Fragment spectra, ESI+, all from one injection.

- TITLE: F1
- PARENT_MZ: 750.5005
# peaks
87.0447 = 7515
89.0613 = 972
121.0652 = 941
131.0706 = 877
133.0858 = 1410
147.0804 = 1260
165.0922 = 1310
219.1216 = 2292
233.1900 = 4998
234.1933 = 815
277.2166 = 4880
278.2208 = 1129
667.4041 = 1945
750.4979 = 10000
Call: Tentatively CCCCCCCCc1ccc(OCCOCCOCCOCCOCCOCCOCCOCCOCCOCCOCCOC(C)=O)cc1 or a related isomer (C38H68O13, [M+NH4]+). tR 428 s.
Peaks: 87.0447 C4H7O2+ | 121.0652 C8H9O+ | 131.0706 C6H11O3+ | 147.0804 C10H11O+ | 165.0922 C10H13O2+ | 233.1900 C16H25O+ | 277.2166 C18H29O2+ | 750.4979 C38H72NO13+ precursor
Structure candidates for C38H68O13 [M+NH4]+, most likely first: CCCCCCCCc1ccc(OCCOCCOCCOCCOCCOCCOCCOCCOCCOCCOCCOC(C)=O)cc1 (0.30) | CC(=O)OCCOCCOCCOCCOCCOCCOCCOCCOCCOCCOCCOc1ccc(C(C)(C)CC(C)(C)C)cc1 (in silico) (0.11) | other (0.59)

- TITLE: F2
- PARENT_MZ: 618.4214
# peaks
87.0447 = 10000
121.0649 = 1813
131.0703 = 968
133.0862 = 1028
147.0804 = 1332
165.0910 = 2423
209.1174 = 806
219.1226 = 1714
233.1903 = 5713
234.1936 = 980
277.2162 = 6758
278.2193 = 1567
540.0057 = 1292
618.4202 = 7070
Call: Tentatively CCCCCCCCc1ccc(OCCOCCOCCOCCOCCOCCOCCOCCOC(C)=O)cc1 or a related isomer (C32H56O10, [M+NH4]+). tR 429 s.
Peaks: 87.0447 C4H7O2+ | 121.0649 C8H9O+ | 131.0703 C6H11O3+ | 147.0804 C10H11O+ | 165.0910 C10H13O2+ | 209.1174 C12H17O3+ | 219.1226 C10H19O5+ | 233.1903 C16H25O+ | 277.2162 C18H29O2+ | 618.4202 C32H60NO10+ precursor
Structure candidates for C32H56O10 [M+NH4]+, most likely first: CCCCCCCCc1ccc(OCCOCCOCCOCCOCCOCCOCCOCCOC(C)=O)cc1 (0.28) | CC(=O)OCCOCCOCCOCCOCCOCCOCCOCCOc1ccc(C(C)(C)CC(C)(C)C)cc1 (in silico) (0.11) | other (0.61)

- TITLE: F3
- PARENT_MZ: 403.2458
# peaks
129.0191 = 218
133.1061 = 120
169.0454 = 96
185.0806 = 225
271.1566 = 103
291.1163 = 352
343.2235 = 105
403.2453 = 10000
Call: Best ion formula, uncertain: C22H36NaO5+. A better scan would help confirm this. tR 442 s.

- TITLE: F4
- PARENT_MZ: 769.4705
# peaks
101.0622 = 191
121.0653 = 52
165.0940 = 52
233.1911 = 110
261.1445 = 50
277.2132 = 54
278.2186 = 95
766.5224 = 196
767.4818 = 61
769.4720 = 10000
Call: Ion formula C39H70NaO13+; adduct and structure open. This ion alone may not settle the call. tR 442 s.

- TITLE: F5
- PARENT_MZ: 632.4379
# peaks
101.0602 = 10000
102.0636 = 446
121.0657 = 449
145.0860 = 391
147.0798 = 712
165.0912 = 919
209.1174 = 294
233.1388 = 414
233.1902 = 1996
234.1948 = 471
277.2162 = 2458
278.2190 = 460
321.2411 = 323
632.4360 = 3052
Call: Tentatively CCCCCCCCc1ccc(OCCOCCOCCOCCOCCOCCOCCOCCC(=O)OCC)cc1 or a related isomer (C33H58O10, [M+NH4]+). tR 447 s.
Peaks: 101.0602 C5H9O2+ | 121.0657 C8H9O+ | 147.0798 C10H11O+ | 165.0912 C10H13O2+ | 233.1388 C11H21O5+ | 233.1902 C16H25O+ | 277.2162 C18H29O2+ | 632.4360 C33H62NO10+ precursor
Structure candidates for C33H58O10 [M+NH4]+, most likely first: CCC(=O)OCCOCCOCCOCCOCCOCCOCCOCCOc1ccc(C(C)(C)CC(C)(C)C)cc1 (in silico) (0.08) | CCCCCCCCc1ccc(OCCOCCOCCOCCOCCOCCOCCOCCC(=O)OCC)cc1 (0.03) | other (0.89)

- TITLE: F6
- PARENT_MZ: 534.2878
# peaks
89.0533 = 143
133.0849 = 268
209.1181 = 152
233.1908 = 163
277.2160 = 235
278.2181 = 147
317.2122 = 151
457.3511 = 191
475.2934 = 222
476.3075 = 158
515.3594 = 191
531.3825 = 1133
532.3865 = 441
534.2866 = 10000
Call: Best ion formula, uncertain: C27H45NNaO6S+. A better scan would help confirm this. tR 447 s.

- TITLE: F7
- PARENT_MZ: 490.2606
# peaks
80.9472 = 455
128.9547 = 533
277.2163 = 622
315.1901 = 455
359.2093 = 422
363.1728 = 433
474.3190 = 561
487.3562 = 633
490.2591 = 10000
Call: Best ion formula, uncertain: C25H41NNaO5S+. This ion alone may not settle the call. tR 451 s.

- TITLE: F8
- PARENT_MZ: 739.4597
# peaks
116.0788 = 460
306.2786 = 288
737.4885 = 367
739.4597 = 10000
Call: Ion formula C38H68NaO12+; adduct and structure open. This ion alone may not settle the call. tR 459 s.

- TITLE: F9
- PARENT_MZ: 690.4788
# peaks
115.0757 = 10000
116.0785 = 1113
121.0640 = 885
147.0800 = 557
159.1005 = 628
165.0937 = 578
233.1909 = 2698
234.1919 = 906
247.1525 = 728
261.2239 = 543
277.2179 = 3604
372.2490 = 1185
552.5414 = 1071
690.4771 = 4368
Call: Best ion formula, uncertain: C36H68NO11+. This ion alone may not settle the call. tR 460 s.
Peaks: 115.0757 C6H11O2+ | 147.0800 C10H11O+ | 233.1909 C16H25O+ | 690.4771 C36H68NO11+ precursor

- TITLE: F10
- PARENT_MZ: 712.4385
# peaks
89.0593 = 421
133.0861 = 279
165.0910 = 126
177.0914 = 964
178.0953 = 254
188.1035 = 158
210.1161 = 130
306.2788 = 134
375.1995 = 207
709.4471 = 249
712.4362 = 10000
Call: Small ions: 89.0593 C4H9O2+. Tentative formulas, best first: C36H62N3O11+ (score 0.12, explains 90%). tR 479 s.

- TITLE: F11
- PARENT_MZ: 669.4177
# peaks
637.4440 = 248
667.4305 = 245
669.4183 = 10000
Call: Ion formula C34H62NaO11+; adduct and structure open. This ion alone may not settle the call. tR 496 s.

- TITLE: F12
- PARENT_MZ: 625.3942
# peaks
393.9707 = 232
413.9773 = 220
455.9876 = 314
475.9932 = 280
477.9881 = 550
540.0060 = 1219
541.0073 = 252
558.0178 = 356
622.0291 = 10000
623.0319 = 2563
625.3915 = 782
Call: Best ion formula, uncertain: C34H57O10+. This spectrum alone may not be enough to confirm it. Much of the strong signal is not assigned to this ion. tR 506 s.

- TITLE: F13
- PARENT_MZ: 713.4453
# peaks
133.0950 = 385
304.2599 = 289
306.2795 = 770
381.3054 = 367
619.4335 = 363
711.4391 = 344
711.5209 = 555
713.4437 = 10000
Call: Best ion formula, uncertain: C36H66NaO12+. This ion alone may not settle the call. tR 507 s.

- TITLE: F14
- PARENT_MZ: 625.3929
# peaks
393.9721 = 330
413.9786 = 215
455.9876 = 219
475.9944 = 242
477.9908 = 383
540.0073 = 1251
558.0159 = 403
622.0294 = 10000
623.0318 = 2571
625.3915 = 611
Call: Best ion formula, uncertain: C32H58NaO10+. This ion alone may not settle the call. Much of the strong signal is not assigned to this ion. tR 509 s.

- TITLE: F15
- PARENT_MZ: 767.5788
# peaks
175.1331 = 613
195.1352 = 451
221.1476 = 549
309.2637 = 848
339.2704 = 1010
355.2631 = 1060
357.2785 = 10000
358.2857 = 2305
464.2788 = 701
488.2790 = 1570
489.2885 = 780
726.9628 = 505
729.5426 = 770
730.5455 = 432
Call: Best ion formula, uncertain: C48H79O7+. A better scan would help confirm this. tR 509 s.
Peaks: 175.1331 C9H19O3+ | 355.2631 C24H35O2+ | 357.2785 C24H37O2+ | 358.2857 C24H38O2+• | 488.2790 C28H40O7+•
Structure candidates for C48H78O7 [M+H]+, most likely first: CC(CCC(=O)OC1CCC2(C)C(C1)CC(O)C1C2CCC2(C)C(C(C)CCC(=O)O)CCC12)C1CCC2C3C(O)CC4CC(O)CCC4(C)C3CCC12C (0.06) | CC(CCC(=O)OC1CCC2(C)C(CCC3C2CC(O)C2(C)C(C(C)CCC(=O)O)CCC32)C1)C1CCC2C3CCC4CC(O)CCC4(C)C3CC(O)C12C (0.05) | other (0.89)

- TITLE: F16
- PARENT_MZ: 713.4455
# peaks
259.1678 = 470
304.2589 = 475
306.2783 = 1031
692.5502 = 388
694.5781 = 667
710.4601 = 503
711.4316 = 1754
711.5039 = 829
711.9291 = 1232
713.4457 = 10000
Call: Best ion formula, uncertain: C36H66NaO12+. This ion alone may not settle the call. tR 513 s.

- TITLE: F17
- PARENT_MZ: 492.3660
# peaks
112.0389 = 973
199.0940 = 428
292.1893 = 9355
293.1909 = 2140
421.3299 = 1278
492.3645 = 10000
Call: Ion C27H51NNaO5+, likely [M+Na]+ of C27H51NO5; structure open. Class: Carboxylic acids and derivatives. tR 513 s.
Peaks: 112.0389 C5H6NO2+ | 199.0940 C8H16NaO4+ | 292.1893 C15H27NNaO3+ | 421.3299 C24H46NaO4+ (C3H5NO lost) | 492.3645 C27H51NNaO5+ precursor

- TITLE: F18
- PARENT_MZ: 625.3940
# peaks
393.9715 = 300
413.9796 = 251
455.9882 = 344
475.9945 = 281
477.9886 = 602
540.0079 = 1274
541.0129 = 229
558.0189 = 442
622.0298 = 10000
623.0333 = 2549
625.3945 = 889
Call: Best ion formula, uncertain: C34H57O10+. This spectrum alone may not be enough to confirm it. Much of the strong signal is not assigned to this ion. tR 517 s.

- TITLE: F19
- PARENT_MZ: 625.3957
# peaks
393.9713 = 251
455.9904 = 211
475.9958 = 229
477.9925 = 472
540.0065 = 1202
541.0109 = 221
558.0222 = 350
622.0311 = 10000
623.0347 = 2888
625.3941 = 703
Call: Best ion formula, uncertain: C34H57O10+. This spectrum alone may not be enough to confirm it. Much of the strong signal is not assigned to this ion. tR 519 s.

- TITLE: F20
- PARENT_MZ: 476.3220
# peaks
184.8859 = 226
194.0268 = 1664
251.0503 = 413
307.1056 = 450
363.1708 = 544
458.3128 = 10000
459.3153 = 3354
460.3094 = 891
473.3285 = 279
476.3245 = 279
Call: Best ion formula, uncertain: C28H46NO3S+. tR 520 s.

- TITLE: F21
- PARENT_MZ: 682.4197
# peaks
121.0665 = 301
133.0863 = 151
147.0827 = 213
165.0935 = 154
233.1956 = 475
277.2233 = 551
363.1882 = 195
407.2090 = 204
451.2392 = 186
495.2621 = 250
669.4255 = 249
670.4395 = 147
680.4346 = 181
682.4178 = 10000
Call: No confident match or formula. tR 535 s.

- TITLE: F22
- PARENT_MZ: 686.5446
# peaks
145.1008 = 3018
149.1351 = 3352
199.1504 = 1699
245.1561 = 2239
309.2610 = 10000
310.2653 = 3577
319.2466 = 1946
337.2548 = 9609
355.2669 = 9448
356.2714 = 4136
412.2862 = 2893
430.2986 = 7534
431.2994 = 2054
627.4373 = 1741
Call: Small ions: 145.1008 C11H13+. tR 597 s.

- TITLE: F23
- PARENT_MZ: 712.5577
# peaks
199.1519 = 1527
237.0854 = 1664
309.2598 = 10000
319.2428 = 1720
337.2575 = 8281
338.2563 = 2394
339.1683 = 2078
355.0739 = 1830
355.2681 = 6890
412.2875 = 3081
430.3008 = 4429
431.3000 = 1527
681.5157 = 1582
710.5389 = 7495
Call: Precursor loses CH5N to 681.5157. tR 603 s.

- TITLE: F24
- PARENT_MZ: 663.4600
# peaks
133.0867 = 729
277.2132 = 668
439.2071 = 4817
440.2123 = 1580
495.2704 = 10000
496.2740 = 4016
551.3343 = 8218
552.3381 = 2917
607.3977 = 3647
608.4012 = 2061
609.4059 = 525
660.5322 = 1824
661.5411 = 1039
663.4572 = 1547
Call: Precursor loses C4H8 to 607.3977. tR 655 s.

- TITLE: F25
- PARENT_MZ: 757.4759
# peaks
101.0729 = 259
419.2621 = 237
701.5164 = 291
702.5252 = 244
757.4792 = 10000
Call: Best ion formula, uncertain: C39H70N2O10P+. A better scan would help confirm this. tR 659 s.

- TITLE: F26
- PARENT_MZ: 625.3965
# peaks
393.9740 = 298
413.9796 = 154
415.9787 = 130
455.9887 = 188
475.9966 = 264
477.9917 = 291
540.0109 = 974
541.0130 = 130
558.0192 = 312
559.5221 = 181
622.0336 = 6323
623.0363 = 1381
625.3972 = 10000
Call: Best ion formula, uncertain: C34H57O10+. This spectrum alone may not be enough to confirm it. tR 682 s.

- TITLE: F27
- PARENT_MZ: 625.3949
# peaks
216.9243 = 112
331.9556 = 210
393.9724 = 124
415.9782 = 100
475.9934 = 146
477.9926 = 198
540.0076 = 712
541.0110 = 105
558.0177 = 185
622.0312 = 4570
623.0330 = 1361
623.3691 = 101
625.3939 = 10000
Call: Best ion formula, uncertain: C34H57O10+. This spectrum alone may not be enough to confirm it. tR 712 s.

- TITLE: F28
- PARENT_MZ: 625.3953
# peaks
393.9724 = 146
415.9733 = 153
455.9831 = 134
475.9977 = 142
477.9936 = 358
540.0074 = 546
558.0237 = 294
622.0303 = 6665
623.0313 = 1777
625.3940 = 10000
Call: Best ion formula, uncertain: C34H57O10+. This spectrum alone may not be enough to confirm it. tR 714 s.

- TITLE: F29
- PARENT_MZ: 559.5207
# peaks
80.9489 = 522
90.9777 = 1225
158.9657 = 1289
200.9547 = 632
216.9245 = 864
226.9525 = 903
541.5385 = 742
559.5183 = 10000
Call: Likely inorganic or metal-containing ion. tR 722 s.

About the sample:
Organism or sample type: Homo sapiens
Acquired on: maXis
Preparation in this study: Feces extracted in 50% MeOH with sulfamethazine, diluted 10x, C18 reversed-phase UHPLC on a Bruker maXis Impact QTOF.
Method: C18 RP-UHPLC, Bruker maXis Impact
Extract: 50% methanol
Clinical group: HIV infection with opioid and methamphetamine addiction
Material: feces
Treatment: with buffer
Study: SEED - HNRC MIBI HIV fecal samples 04042019
MassIVE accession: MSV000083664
